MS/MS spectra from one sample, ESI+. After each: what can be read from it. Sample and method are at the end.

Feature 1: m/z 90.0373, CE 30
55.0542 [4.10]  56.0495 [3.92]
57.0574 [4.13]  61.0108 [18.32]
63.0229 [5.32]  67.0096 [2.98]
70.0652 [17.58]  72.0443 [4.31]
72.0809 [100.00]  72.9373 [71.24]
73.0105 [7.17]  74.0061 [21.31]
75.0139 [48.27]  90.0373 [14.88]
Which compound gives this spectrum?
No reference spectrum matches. Formula: undetermined.

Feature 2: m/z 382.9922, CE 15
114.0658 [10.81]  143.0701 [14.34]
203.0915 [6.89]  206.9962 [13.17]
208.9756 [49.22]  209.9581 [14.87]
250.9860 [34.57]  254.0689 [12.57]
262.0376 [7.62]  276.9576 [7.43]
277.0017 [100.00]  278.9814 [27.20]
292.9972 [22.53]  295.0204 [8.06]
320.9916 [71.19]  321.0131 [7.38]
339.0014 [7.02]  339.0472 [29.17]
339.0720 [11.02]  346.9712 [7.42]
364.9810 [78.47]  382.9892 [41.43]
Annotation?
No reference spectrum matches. Candidate ion formulas, none certain: C11H11O13S+ (67% of fragment height). Losses from the precursor: H2O to 364.9810. By mass alone: 143.0701 C7H11O3+.

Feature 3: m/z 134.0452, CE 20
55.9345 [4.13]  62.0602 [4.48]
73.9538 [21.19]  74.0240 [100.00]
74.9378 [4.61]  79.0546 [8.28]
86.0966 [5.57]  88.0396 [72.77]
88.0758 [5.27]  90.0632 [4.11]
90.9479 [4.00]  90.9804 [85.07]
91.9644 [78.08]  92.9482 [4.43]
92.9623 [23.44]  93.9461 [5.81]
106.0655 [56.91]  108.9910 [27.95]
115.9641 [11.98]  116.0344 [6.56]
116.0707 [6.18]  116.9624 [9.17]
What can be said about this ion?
C4H8NO4+; most likely C4H7NO4 as [M+H]+. No structure assigned.

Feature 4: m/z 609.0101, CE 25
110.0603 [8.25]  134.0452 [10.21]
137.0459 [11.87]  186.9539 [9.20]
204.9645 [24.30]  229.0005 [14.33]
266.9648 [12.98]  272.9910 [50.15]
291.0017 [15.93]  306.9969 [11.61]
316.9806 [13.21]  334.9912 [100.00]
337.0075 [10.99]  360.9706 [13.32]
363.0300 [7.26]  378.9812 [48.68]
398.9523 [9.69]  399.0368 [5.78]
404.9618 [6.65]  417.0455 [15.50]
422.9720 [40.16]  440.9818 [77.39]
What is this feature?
Likely inorganic or metal-containing ion.

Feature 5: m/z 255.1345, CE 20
84.0811 [41.46] [C5H10N+]  97.0287 [2.53] [C5H5O2+]
102.9675 [13.28]  114.0662 [1.91]
120.0118 [4.17]  123.0559 [4.41] [C6H7N2O+]
126.0554 [54.44] [C6H8NO2+]  130.0867 [44.24] [C6H12NO2+]
136.0758 [1.87]  148.9729 [9.41]
157.0608 [2.16]  166.9836 [16.35]
185.0560 [2.04]  186.0078 [8.24]
196.0719 [3.60]  204.0185 [8.03]
210.0257 [2.21]  210.1130 [8.71] [C11H16NO3+ (loss of CH3NO)]
232.0137 [2.57]  238.0149 [5.49]
238.0703 [2.75]  255.1344 [100.00] [C12H19N2O4+ (precursor)]
Best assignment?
C12H19N2O4+; most likely C12H18N2O4 as [M+H]+. No structure assigned.
Candidates, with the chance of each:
  Pyridosine, Cc1cc(=O)c(O)cn1CCCCC(N)C(=O)O as [M+H]+ (18%)
  NC(CCCC[n+]1cc(O)cc(CO)c1)C(=O)O as [M]+ (6%)
  Cc1c(O)c(=O)ccn1CCCCC(N)C(=O)O as [M+H]+ (5%)
  not listed (71%)

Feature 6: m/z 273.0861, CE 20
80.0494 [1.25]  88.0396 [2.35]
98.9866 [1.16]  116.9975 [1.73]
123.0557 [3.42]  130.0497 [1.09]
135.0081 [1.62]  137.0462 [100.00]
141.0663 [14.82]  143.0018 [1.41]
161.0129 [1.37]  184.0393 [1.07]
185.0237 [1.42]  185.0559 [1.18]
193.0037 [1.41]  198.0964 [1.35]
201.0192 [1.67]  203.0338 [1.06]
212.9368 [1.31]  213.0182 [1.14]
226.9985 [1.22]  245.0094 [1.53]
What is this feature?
Possibly a dimer of the ion at 137.0462. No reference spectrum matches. Formula: undetermined. By mass alone: 141.0663 C6H9N2O2+, 137.0462 C5H5N4O+.

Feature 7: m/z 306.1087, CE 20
114.0660 [2.35]  122.0710 [4.07] [C6H8N3+]
144.0476 [28.44]  147.0476 [1.82]
164.0817 [100.00] [C8H10N3O+]  165.0849 [4.67]
178.2301 [1.98]  186.0761 [2.10]
204.8990 [1.98]  233.0921 [1.74]
244.1543 [3.12]  245.0919 [6.78] [C13H13N2O3+ (loss of CH3NO2)]
246.0955 [2.20]  247.9045 [7.10]
260.1030 [59.13] [C13H14N3O3+ (loss of CH2O2)]  261.1066 [17.36]
262.1191 [3.05]  265.8879 [3.97]
265.9624 [2.56]  289.0851 [1.70]
289.1395 [1.83]  306.1086 [97.95] [C14H16N3O5+ (precursor)]
Which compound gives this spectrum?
C14H16N3O5+; most likely C14H15N3O5 as [M+H]+. No structure assigned.

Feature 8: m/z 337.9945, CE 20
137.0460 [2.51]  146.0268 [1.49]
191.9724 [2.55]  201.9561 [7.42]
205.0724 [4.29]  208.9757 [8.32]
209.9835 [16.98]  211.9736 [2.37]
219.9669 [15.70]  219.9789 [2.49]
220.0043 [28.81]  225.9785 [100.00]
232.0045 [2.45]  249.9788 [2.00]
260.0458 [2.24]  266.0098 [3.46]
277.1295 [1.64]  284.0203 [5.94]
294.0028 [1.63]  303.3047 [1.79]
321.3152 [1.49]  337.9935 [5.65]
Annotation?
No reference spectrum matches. Candidate ion formulas, none certain: C10H10Cl2N3O6+ (64% of fragment height); C8H10N3O8P2+ (64% of fragment height). If right, neutral C10H9Cl2N3O6, [M+H]+. If C10H10Cl2N3O6+: peaks explained: 225.9785 C5H6Cl2N3O3+, 220.0043 C7H8Cl2N3O+, 219.9669 C6H4Cl2N3O2+, 209.9835 C5H6Cl2N3O2+.

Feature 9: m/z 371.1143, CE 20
89.0601 [4.92] [C4H9O2+]  97.0288 [10.02] [C5H5O2+]
133.0863 [4.30] [C6H13O3+]  136.0621 [100.00] [C5H6N5+]
153.9994 [2.73]  156.0772 [3.38]
178.0002 [1.95]  200.0380 [3.88]
204.9914 [1.88]  218.0486 [13.05] [C8H12NO4S+]
232.0282 [2.48]  236.0592 [12.10] [C8H14NO5S+]
241.0320 [2.35]  241.1304 [4.88] [C10H17N4O3+]
248.9816 [3.19]  250.0388 [4.58] [C9H8N5O2S+]
265.0222 [2.92]  266.9917 [2.00]
296.0461 [3.10]  310.9825 [5.99]
353.0483 [2.06]  371.1144 [7.47] [C13H19N6O5S+ (precursor)]
Annotation?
Tentatively s-adenosyl-l-cysteine, Nc1ncnc2c1ncn2C1OC(CSCC(N)C(=O)O)C(O)C1O (C13H18N6O5S, [M+H]+). Likely class: 5'-deoxyribonucleosides.
Candidates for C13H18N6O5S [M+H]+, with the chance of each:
  s-adenosyl-l-cysteine, Nc1ncnc2c1ncn2C1OC(CSCC(N)C(=O)O)C(O)C1O (68%)
  not listed (32%)

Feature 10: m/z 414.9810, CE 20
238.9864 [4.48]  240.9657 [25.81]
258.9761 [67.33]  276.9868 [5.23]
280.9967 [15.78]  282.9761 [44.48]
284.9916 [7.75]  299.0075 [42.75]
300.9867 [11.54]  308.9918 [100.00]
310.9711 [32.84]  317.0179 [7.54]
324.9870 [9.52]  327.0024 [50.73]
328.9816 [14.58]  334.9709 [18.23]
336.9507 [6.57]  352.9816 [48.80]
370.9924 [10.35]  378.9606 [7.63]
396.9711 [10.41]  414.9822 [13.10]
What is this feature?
Likely inorganic or metal-containing ion.

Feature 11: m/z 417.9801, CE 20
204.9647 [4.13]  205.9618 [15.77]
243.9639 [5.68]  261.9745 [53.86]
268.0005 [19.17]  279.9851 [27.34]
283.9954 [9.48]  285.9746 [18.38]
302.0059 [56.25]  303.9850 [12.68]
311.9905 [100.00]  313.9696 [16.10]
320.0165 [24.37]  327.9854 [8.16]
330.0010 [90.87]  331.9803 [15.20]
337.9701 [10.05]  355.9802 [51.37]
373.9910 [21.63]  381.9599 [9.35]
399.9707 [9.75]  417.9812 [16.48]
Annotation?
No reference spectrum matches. Formula: undetermined. Losses from the precursor: CO2 to 373.9910, C3H2O3 to 331.9803.

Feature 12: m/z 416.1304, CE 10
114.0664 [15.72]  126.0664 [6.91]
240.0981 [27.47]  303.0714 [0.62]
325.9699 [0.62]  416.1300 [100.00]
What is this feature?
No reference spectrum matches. Candidate ion formulas, none certain: C16H22N3O10+ (94% of fragment height). If right, neutral C16H21N3O10, [M+H]+. If C16H22N3O10+: fragment formulas: 240.0981 C10H14N3O4+, 126.0664 C5H8N3O+, 114.0664 C4H8N3O+. Losses from the precursor: C6H8O6 to 240.0981.

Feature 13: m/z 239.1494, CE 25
72.0447 [2.91]  84.0811 [4.44]
89.0600 [100.00] [C4H9O2+]  110.0716 [26.68]
114.0553 [6.63]  118.0325 [13.57]
120.0116 [2.78]  133.0863 [23.97] [C6H13O3+]
139.9799 [2.53]  155.9746 [20.30]
156.0771 [4.41]  157.9749 [8.19]
162.0223 [17.19]  164.0824 [3.41]
170.0301 [4.31]  173.9852 [4.53]
175.9856 [2.99]  181.1090 [3.02]
193.0063 [4.29]  193.0695 [7.07]
210.0879 [3.68]  227.1145 [3.23]
What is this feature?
C10H23O6+; most likely C10H22O6 as [M+H]+. No structure assigned.
Candidates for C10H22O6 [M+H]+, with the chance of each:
  pentaethylene glycol, OCCOCCOCCOCCOCCO (40%)
  not listed (60%)

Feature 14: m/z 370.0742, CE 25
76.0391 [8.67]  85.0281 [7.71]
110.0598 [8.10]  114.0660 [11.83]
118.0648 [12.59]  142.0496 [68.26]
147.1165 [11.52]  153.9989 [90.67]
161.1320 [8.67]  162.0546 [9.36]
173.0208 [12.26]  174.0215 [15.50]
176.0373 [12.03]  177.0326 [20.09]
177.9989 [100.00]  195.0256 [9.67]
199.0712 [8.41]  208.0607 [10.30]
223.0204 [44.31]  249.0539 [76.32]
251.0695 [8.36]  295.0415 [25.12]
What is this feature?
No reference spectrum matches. Candidate ion formulas, none certain: C11H20N3O7S2+ (70% of fragment height). Losses from the precursor: C2H5NO2 to 295.0415. By mass alone: 114.0660 C4H8N3O+, 110.0598 C6H8NO+, 85.0281 C4H5O2+, 76.0391 C2H6NO2+.

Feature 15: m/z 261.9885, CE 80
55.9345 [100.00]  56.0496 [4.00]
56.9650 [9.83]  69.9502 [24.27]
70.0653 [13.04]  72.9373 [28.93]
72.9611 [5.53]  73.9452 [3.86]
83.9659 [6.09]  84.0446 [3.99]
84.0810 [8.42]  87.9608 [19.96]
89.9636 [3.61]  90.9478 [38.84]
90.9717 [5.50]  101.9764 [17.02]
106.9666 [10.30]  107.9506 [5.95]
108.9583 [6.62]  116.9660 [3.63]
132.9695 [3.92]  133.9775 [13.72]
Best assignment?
Likely inorganic or metal-containing ion.

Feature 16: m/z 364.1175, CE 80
56.0497 [19.51] [C3H6N+]  56.9650 [41.94]
58.9952 [18.51] [C2H3S+]  68.0497 [73.93] [C4H6N+]
80.0496 [23.61] [C5H6N+]  84.0446 [100.00] [C4H6NO+]
84.0807 [11.21] [C5H10N+]  85.0396 [13.57] [C3H5N2O+]
86.0058 [12.88] [C3H4NS+]  88.0217 [15.23] [C3H6NS+]
90.9480 [15.62]  94.0653 [55.52] [C6H8N+]
96.0446 [25.12] [C5H6NO+]  96.0809 [16.78] [C6H10N+]
110.0713 [12.07] [C5H8N3+]  112.0217 [20.23] [C5H6NS+]
112.0759 [16.77] [C6H10NO+]  114.0551 [31.37] [C5H8NO2+]
130.0174 [10.92]  140.0707 [11.71] [C7H10NO2+]
145.9902 [22.56] [C4H4NO3S+]  178.2251 [11.37]
Best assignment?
C13H22N3O7S+; most likely C13H21N3O7S as [M+H]+. No structure assigned. This scan alone may not settle the call.

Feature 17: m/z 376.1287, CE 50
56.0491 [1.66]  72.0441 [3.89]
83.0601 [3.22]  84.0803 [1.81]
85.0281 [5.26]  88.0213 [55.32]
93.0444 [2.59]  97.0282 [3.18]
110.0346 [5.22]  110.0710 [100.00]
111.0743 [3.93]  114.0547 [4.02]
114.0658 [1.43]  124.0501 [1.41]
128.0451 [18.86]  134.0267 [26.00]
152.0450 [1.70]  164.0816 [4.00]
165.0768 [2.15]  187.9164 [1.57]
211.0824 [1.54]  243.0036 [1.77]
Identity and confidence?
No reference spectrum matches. Candidate ion formulas, none certain: C13H22N5O6S+ (63% of fragment height). By mass alone: 110.0710 C5H8N3+, 110.0346 C4H4N3O+, 85.0281 C4H5O2+.

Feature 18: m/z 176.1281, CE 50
55.0543 [100.00] [C4H7+]  55.9345 [15.45]
56.0495 [10.49] [C3H6N+]  56.9649 [9.92]
58.0652 [13.79] [C3H8N+]  59.0492 [11.38] [C3H7O+]
67.0543 [12.61] [C5H7+]  70.0652 [25.68] [C4H8N+]
72.0809 [17.31] [C4H10N+]  72.9372 [12.96]
75.9355 [14.95]  85.0107 [16.42]
90.9478 [18.42]  91.9641 [9.06]
92.9620 [11.90]  93.9460 [24.62]
95.0604 [11.87]  95.0856 [12.11] [C7H11+ (loss of CH7NO3)]
103.0543 [14.39]  111.9564 [8.83]
112.1121 [48.93] [C7H14N+ (loss of CH2O2 + H2O)]  130.0651 [48.63]
What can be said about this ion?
C8H18NO3+; most likely C8H17NO3 as [M+H]+. No structure assigned.

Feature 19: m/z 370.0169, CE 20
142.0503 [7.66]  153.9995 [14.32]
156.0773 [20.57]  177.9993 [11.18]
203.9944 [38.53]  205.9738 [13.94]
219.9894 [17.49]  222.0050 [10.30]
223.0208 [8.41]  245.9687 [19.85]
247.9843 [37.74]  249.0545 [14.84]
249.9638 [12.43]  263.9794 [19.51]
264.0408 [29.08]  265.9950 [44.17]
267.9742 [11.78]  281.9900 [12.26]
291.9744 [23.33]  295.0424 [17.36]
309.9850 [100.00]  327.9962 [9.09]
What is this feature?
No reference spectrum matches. Candidate ion formulas, none certain: C13H12N3O6S2+ (88% of fragment height). If right, neutral C13H11N3O6S2, [M+H]+. If C13H12N3O6S2+: fragment formulas: 309.9850 C12H8NO5S2+, 281.9900 C11H8NO4S2+, 267.9742 C10H6NO4S2+, 265.9950 C11H8NO3S2+, 263.9794 C11H6NO3S2+, 247.9843 C11H6NO2S2+, 222.0050 C10H8NOS2+, 219.9894 C10H6NOS2+, 203.9944 C10H6NS2+, 177.9993 C5H8NO2S2+, 142.0503 C6H8NO3+.

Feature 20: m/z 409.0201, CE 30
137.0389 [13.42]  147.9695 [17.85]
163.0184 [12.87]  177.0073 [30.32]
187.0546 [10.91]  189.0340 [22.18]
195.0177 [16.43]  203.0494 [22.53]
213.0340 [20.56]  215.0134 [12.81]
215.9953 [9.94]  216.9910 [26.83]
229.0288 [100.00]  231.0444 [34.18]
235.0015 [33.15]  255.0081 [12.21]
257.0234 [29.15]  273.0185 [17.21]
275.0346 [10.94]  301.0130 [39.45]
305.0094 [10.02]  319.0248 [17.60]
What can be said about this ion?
Likely metal adduct ion. This scan alone may not settle the call.

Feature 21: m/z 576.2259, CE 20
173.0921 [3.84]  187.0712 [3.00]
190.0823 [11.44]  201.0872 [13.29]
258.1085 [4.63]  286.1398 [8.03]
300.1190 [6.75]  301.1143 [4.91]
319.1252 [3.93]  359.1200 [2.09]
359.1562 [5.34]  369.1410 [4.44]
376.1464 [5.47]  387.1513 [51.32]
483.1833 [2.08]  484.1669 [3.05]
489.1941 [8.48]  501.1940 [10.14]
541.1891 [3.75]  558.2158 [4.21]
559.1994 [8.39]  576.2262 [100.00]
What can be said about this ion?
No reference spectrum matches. Candidate ion formulas, none certain: C28H35N5NaO5S+ (100% of fragment height). Losses from the precursor: NH3 to 559.1994, C2H5NO2 to 501.1940. By mass alone: 173.0921 C7H13N2O3+.

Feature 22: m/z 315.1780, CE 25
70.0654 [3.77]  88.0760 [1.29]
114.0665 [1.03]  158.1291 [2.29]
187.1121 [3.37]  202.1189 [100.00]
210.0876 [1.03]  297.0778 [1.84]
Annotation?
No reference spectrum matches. Formula: undetermined.

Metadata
Organism listed for the study: Homo sapiens
Project: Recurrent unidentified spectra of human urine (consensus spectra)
